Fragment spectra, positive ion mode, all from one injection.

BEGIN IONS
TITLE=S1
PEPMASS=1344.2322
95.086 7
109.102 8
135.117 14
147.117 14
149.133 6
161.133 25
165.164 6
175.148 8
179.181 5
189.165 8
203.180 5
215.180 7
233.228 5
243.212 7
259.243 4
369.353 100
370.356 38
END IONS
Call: By mass alone: 161.133 C12H17+, 147.117 C11H15+, 135.117 C10H15+, 109.102 C8H13+, 95.086 C7H11+. RT = 1311 s Energy setting: 27.5.

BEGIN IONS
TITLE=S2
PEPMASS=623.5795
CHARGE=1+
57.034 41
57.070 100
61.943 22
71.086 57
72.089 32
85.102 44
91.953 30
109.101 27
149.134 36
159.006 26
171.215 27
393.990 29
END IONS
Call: Tentative formulas, best first: C43H75O2+ (score 0.31, explains 57%). By mass alone: 149.134 C11H17+, 85.102 C6H13+, 71.086 C5H11+, 57.070 C4H9+, 57.034 C3H5O+. RT = 1346 s Energy setting: 27.5.

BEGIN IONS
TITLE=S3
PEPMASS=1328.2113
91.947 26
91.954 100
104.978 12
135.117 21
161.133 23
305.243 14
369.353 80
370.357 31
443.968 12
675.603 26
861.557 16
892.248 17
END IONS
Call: By mass alone: 161.133 C12H17+, 135.117 C10H15+. The spectrum may be mixed. RT = 1329 s Energy setting: 27.5.

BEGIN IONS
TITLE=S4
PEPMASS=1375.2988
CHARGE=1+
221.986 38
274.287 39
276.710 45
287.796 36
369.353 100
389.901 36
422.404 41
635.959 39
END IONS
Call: Composition C94H168NO4+; not identified further. This ion alone may not settle the call. Much of the strong signal is not assigned to this ion. RT = 1338 s Energy setting: 27.5.

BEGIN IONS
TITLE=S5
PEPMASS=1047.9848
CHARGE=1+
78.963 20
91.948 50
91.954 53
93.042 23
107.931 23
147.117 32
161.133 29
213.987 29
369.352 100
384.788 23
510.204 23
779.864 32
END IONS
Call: By mass alone: 161.133 C12H17+, 147.117 C11H15+. RT = 1337 s Energy setting: 27.5.

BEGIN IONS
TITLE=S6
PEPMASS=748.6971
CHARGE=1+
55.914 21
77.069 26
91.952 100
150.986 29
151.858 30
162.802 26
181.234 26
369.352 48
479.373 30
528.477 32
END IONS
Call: Ion formula probably C51H90NO2+. Much of the strong signal is not assigned to this ion. RT = 1340 s Energy setting: 27.5.

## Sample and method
Sample origin: Mus musculus
Mass spectrometer: Thermo Q Exactive Orbitrap
Study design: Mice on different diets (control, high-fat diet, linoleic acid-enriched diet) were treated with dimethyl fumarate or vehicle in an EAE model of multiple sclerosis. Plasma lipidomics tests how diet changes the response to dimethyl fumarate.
Material: blood plasma
Treatment: vehicle
Medium: linoleic acid-enriched diet
Sample metadata: diet: LA; sample source: Plasma
Study: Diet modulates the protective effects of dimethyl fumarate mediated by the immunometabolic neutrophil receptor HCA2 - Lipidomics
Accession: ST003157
